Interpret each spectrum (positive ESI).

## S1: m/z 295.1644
* 54.952: 8
* 107.047: 6
* 112.083: 8
* 118.065: 8 (C8H8N+)
* 119.047: 13
* 120.079: 9 (C8H10N+)
* 121.061: 6 (C3H9N2O3+)
* 129.102: 12 (C6H13N2O+)
* 136.075: 100 (C8H10NO+)
* 137.077: 8
* 162.054: 24 (C9H8NO2+)
* 177.798: 6
* 180.085: 8
* 187.127: 9
* 188.074: 6
* 197.009: 6
* 197.131: 11
* 208.034: 8
* 208.054: 7
* 221.109: 6
* 252.046: 10
* 282.027: 12
Which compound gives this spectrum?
C15H23N2O4+; most likely C15H22N2O4 as [M+H]+. No structure assigned. Class: Carboxylic acids and derivatives. (p = 0.82). Retention time: 134 s.

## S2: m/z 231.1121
* 117.058: 8
* 118.067: 6
* 129.071: 6
* 130.065: 25 (C9H8N+ indolylmethyl (quinolinium))
* 131.070: 6
* 142.064: 10 (C10H8N+ (loss of C3H7NO2))
* 143.073: 60 (C10H9N+•)
* 144.079: 13
* 146.059: 11 (C9H8NO+ (loss of C4H7NO))
* 154.064: 24 (C11H8N+ (loss of C2H7NO2))
* 156.081: 14 (C11H10N+ (loss of C2H5NO2))
* 157.086: 16
* 158.095: 100 (C11H12N+ (loss of C2H3NO2))
* 159.098: 16
* 160.100: 6
* 167.071: 9
* 168.081: 41 (C12H10N+ (loss of CH5NO2))
* 169.087: 8
* 170.060: 6 (C11H8NO+ (loss of C2H7NO))
* 170.097: 9
* 191.091: 6
* 196.074: 7 (C13H10NO+ (loss of H2O + NH3))
What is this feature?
Likely Tetrahydroharman-3-carboxylic acid, CC1NC(C(=O)O)Cc2c1[nH]c1ccccc21 (C13H14N2O2, [M+H]+). A better scan would help confirm this. (p = 0.70). Retention time: 140 s.
Chance of each structure for C13H14N2O2 [M+H]+: Tetrahydroharman-3-carboxylic acid, CC1NC(C(=O)O)Cc2c1[nH]c1ccccc21 70% | CC1c2c([nH]c3ccccc23)CNC1C(=O)O 3% | other 27%

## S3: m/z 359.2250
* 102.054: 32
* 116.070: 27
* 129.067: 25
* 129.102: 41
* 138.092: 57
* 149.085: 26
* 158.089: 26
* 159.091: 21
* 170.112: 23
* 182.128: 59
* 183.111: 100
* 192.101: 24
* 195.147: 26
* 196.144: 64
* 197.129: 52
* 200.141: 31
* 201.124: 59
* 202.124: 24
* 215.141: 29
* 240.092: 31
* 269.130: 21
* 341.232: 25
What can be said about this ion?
Small ions: 159.091 C10H11N2+, 129.102 C6H13N2O+, 116.070 C5H10NO2+. Commonly read as 159.091 (tryptophan immonium), though other structures fit. Retention time: 142 s.

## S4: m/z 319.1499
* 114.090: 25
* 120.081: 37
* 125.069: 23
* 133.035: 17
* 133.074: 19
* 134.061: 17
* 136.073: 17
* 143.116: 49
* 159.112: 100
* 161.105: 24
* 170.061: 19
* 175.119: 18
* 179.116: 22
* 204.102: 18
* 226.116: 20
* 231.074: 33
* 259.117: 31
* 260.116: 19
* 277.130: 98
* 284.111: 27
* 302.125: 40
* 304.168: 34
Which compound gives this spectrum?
Tentative composition C14H19N6O3+. A better scan would help confirm this. Retention time: 144 s.

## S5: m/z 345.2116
* 110.024: 22
* 116.069: 21 (C5H10NO2+)
* 127.085: 50 (C6H11N2O+)
* 129.101: 33 (C6H13N2O+)
* 130.063: 22
* 130.085: 24 (C6H12NO2+)
* 138.092: 15 (C8H12NO+)
* 141.064: 20
* 141.102: 53 (C7H13N2O+)
* 152.068: 24
* 155.116: 50
* 164.109: 15
* 169.096: 18 (C8H13N2O2+)
* 177.072: 16
* 183.111: 28
* 186.122: 100 (C8H16N3O2+)
* 187.107: 20 (C8H15N2O3+)
* 200.139: 33 (C9H18N3O2+)
* 201.124: 24 (C12H15N3+•)
* 241.153: 19 (C12H21N2O3+)
* 311.153: 20
* 327.136: 20
Best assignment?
C15H29N4O5+; most likely C15H28N4O5 as [M+H]+. No structure assigned. A better scan would help confirm this. (p = 0.80). Retention time: 148 s.
Chance of each structure for C15H28N4O5 [M+H]+: Asn-Val-Leu, CC(C)CC(NC(=O)C(NC(=O)C(N)CC(N)=O)C(C)C)C(=O)O 14% | Asn-Val-Ile, CCC(C)C(NC(=O)C(NC(=O)C(N)CC(N)=O)C(C)C)C(=O)O 4% | other 82%

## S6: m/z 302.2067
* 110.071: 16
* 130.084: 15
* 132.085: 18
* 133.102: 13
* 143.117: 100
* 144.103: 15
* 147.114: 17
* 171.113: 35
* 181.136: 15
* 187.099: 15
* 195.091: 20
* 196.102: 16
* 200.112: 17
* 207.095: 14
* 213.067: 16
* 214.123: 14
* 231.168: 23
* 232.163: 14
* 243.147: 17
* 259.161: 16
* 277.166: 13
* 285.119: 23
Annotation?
Tentative composition C14H28N3O4+. A better scan would help confirm this. Some main peaks are unassigned, so the spectrum may be mixed. Retention time: 149 s.

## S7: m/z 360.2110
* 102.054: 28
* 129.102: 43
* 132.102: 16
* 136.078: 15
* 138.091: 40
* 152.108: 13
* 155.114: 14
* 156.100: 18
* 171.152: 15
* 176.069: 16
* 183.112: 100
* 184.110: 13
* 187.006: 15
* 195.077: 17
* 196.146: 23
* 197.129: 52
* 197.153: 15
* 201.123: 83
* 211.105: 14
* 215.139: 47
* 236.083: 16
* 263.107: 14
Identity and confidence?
Tentative composition C16H30N3O6+. A better scan would help confirm this. Retention time: 151 s.

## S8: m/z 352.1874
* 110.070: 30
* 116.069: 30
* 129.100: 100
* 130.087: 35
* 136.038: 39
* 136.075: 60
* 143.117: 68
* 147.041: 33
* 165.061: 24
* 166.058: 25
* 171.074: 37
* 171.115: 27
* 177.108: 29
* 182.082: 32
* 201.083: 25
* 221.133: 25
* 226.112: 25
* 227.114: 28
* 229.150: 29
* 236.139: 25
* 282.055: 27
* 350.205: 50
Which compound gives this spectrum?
Small ions: 143.117 C7H15N2O+, 136.075 C8H10NO+, 110.070 C5H8N3+. Commonly read as 136.075 (tyrosine immonium), 110.070 (histidine immonium), though other structures fit. Retention time: 152 s.

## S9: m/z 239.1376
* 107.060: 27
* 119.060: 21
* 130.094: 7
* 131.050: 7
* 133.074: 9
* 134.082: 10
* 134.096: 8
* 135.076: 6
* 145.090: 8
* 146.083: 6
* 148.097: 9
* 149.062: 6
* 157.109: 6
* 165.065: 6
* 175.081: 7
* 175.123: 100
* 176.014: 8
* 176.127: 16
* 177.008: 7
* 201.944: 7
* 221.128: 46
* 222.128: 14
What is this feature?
Small ions: 119.060 C7H7N2+, 107.060 C6H7N2+. Retention time: 156 s.

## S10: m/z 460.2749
* 120.078: 18
* 126.090: 18
* 129.099: 24
* 136.075: 43 (C8H10NO+)
* 143.115: 25
* 159.112: 100 (C7H15N2O2+)
* 182.097: 18 (C13H12N+)
* 185.128: 25 (C9H17N2O2+)
* 187.106: 77 (C8H15N2O3+)
* 187.140: 32
* 201.122: 22 (C9H17N2O3+)
* 202.074: 17
* 212.134: 17 (C5H18N5O4+)
* 215.137: 28
* 217.123: 28
* 229.092: 22 (C8H13N4O4+)
* 247.123: 18
* 284.122: 19
* 315.127: 21
* 337.134: 20
* 365.689: 21
* 458.194: 21
Annotation?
Tentative composition C20H38N5O7+. A better scan would help confirm this. (p = 0.70). Retention time: 159 s.

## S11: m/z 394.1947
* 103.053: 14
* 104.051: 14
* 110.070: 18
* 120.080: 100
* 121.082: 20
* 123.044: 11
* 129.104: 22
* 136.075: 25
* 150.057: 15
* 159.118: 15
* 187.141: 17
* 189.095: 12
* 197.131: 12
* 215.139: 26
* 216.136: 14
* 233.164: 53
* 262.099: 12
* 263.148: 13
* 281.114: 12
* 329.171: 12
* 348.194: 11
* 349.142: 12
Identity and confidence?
Small ions: 136.075 C8H10NO+, 123.044 C7H7O2+, 120.080 C8H10N+, 110.070 C5H8N3+. Commonly read as 136.075 (tyrosine immonium), 120.080 (phenylalanine immonium), 110.070 (histidine immonium), though other structures fit. Retention time: 161 s.

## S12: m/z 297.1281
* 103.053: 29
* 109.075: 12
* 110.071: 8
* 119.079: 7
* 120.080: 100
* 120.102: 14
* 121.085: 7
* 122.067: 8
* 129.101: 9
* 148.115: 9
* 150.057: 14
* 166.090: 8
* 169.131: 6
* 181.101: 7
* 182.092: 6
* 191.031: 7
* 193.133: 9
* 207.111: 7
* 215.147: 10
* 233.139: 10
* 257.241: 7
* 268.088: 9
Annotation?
Unassigned. Retention time: 161 s.

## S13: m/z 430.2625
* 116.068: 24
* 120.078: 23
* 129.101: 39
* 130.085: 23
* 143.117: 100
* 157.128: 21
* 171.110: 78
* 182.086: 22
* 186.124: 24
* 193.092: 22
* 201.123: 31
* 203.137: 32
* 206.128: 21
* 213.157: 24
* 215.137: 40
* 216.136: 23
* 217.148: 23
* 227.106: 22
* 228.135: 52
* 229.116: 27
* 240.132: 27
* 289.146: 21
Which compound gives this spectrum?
Small ions: 143.117 C7H15N2O+, 129.101 C6H13N2O+. Retention time: 161 s.

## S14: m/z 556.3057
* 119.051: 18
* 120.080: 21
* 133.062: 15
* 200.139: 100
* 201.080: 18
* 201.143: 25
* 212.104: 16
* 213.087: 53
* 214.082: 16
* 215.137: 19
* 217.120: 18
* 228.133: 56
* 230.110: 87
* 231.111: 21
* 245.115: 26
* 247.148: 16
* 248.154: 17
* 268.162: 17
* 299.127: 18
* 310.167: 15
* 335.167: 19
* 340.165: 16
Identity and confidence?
Small ions: 120.080 C8H10N+. Commonly read as 120.080 (phenylalanine immonium), though other structures fit. Retention time: 166 s.

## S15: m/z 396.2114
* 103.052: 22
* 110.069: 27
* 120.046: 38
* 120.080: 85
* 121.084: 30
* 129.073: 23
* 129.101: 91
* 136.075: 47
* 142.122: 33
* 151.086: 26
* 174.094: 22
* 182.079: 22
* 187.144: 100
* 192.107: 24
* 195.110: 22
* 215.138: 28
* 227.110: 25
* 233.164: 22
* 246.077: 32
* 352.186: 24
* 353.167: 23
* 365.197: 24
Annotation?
Small ions: 151.086 C8H11N2O+, 142.122 C8H16NO+, 136.075 C8H10NO+, 129.101 C6H13N2O+. Commonly read as 136.075 (tyrosine immonium), though other structures fit. Retention time: 166 s.

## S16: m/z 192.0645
* 102.032: 3
* 103.051: 4
* 104.049: 4
* 107.048: 5 (C7H7O+ (loss of C3H3NO2))
* 117.056: 5
* 118.063: 6
* 128.049: 79 (C9H6N+ (loss of CH2O2 + H2O))
* 129.051: 8
* 131.026: 3
* 132.043: 13
* 135.043: 5 (C8H7O2+ (loss of C2H3NO))
* 146.059: 100 (C9H8NO+ (loss of CH2O2))
* 147.062: 8
Best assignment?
Likely (2-oxo-2,3-dihydro-1H-indol-3-yl)acetic acid, O=C(O)CC1C(O)=Nc2ccccc21 (C10H9NO3, [M+H]+). Class: Indoles and derivatives. (p = 0.86). Retention time: 168 s.
Chance of each structure for C10H9NO3 [M+H]+: (2-oxo-2,3-dihydro-1H-indol-3-yl)acetic acid, O=C(O)CC1C(O)=Nc2ccccc21 86% | other 14%

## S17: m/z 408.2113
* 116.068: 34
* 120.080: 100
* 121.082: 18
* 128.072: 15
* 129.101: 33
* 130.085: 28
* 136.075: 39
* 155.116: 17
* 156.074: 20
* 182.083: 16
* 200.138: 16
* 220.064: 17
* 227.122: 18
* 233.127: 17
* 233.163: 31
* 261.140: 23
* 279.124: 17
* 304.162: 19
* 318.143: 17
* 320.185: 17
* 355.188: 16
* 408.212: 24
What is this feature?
Small ions: 136.075 C8H10NO+, 120.080 C8H10N+. Commonly read as 136.075 (tyrosine immonium), 120.080 (phenylalanine immonium), though other structures fit. Retention time: 169 s.

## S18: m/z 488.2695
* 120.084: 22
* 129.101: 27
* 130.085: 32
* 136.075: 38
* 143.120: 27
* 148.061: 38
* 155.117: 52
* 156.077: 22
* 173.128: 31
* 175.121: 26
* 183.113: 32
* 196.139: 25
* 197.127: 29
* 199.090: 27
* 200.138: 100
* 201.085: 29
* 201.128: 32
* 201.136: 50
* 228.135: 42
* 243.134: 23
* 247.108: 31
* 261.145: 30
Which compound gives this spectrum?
Small ions: 173.128 C8H17N2O2+, 155.117 C8H15N2O+, 148.061 C6H6N5+, 136.075 C8H10NO+, 129.101 C6H13N2O+. Commonly read as 136.075 (tyrosine immonium), though other structures fit. Retention time: 173 s.

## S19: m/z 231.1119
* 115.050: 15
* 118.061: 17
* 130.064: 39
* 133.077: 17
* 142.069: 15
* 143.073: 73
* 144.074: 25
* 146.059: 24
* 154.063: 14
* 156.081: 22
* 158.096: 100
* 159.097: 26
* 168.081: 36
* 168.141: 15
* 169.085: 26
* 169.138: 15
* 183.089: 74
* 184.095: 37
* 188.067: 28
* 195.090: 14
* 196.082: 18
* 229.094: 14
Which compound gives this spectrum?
Tentative composition C13H15N2O2+. A better scan would help confirm this. Some main peaks are unassigned, so the spectrum may be mixed. Retention time: 173 s.

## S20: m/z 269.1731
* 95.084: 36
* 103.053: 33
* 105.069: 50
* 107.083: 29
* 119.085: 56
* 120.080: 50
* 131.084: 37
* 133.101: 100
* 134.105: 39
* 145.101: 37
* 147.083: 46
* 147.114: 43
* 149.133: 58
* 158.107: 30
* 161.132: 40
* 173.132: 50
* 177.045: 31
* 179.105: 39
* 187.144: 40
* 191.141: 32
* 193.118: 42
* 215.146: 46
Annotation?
Small ions: 161.132 C12H17+, 133.101 C10H13+, 120.080 C8H10N+, 119.085 C9H11+, 105.069 C8H9+. Commonly read as 120.080 (phenylalanine immonium), though other structures fit. Retention time: 173 s.

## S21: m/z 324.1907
* 107.060: 10 (C6H7N2+)
* 110.074: 6
* 112.087: 6 (C5H10N3+)
* 120.080: 10 (C8H10N+)
* 121.074: 6
* 129.101: 6 (C6H13N2O+)
* 135.095: 5
* 136.042: 5
* 137.079: 5
* 146.059: 9 (C9H8NO+)
* 161.107: 100 (C10H13N2+)
* 163.119: 8
* 177.103: 5
* 187.106: 7
* 192.065: 5 (C10H10NO3+)
* 232.187: 5
* 239.116: 5 (C15H15N2O+ (loss of CH11NO3))
* 260.174: 7 (C15H22N3O+ (loss of CH2O2 + H2O))
* 279.153: 6
* 306.180: 41 (C16H24N3O3+ (loss of H2O))
* 307.183: 6
* 324.189: 5 (C16H26N3O4+ precursor)
What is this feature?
Tentative composition C16H26N3O4+. The call may need more than this one scan. (p = 0.63). Retention time: 174 s.

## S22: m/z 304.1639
* 98.062: 12
* 117.054: 11 (C5H9O3+)
* 117.069: 11 (C9H9+)
* 118.065: 16 (C8H8N+)
* 129.100: 15
* 130.064: 25 (C9H8N+)
* 132.080: 80 (C9H10N+)
* 133.083: 16
* 142.066: 29
* 144.079: 33
* 144.100: 16
* 146.060: 37 (C9H8NO+)
* 147.089: 15
* 149.107: 12 (C9H13N2+)
* 159.090: 95 (C10H11N2+)
* 163.122: 33 (C10H15N2+)
* 170.059: 35 (C11H8NO+)
* 188.069: 100 (C11H10NO2+)
* 189.071: 15
* 223.100: 12
* 228.156: 13
* 287.137: 14 (C16H19N2O3+ (loss of NH3))
Best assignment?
[M+H]+ of C16H21N3O3; a weak lead is Val-trp, CC(C)C(N)C(=O)NC(Cc1c[nH]c2ccccc12)C(=O)O or something close to it. A better scan would help confirm this. (p = 0.66). Retention time: 174 s.
Chance of each structure for C16H21N3O3 [M+H]+: tryptophylvaline, CC(C)C(NC(=O)C(N)Cc1c[nH]c2ccccc12)C(=O)O 24% | Val-trp, CC(C)C(N)C(=O)NC(Cc1c[nH]c2ccccc12)C(=O)O 20% | other 56%

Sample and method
Organisms in the study include: Homo sapiens, Rattus norvegicus
Acquired on: maXis
Preparation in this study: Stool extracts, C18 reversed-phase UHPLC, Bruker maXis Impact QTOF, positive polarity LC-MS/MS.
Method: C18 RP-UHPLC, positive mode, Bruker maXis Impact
Material: stool
Study: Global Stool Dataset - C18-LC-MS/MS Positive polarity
